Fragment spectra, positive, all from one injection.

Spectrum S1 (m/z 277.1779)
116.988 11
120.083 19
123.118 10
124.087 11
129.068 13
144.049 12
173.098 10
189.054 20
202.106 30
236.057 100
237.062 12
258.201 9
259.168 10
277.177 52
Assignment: Precursor loses H2O to 259.168. Small ions: 124.087 C6H10N3+. Formula: undetermined. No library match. Retention time: 3.0 min.

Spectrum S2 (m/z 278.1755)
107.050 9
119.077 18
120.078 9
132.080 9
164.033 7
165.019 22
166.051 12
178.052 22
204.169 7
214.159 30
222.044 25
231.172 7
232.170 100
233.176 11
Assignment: Tentative composition C16H24NO3+. (p = 0.57). Retention time: 3.7 min.
Annotated peaks: 232.170 C15H22NO+ (CH2O2 lost); 214.159 C15H20N+ (CH2O2 + H2O lost); 166.051 C8H8NO3+; 132.080 C9H10N+; 107.050 C7H7O+

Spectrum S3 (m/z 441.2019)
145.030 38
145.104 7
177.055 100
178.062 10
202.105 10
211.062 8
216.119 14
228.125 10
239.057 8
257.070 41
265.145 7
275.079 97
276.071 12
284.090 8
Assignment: [M+H]+ of C24H28N2O6; probably Diferuloyl putrescine, COc1cc(C=CC(=O)NCCCCNC(=O)C=Cc2ccc(O)c(OC)c2)ccc1O or a near isomer. (p = 0.74). Retention time: 3.6 min.
Annotated peaks: 275.079 C14H13NO5+•; 265.145 C15H21O4+; 257.070 C14H11NO4+•; 177.055 C10H9O3+; 145.030 C9H5O2+
Structure candidates for C24H28N2O6 [M+H]+, most likely first: 45% Diferuloyl putrescine, COc1cc(C=CC(=O)NCCCCNC(=O)C=Cc2ccc(O)c(OC)c2)ccc1O; 55% not listed

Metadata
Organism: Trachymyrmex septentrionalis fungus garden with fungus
MS platform: maXis
Method: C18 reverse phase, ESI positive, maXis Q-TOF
Material: fungus garden
Strain: JKS1884
Extract: dichloromethane-methanol 2:1
Dataset: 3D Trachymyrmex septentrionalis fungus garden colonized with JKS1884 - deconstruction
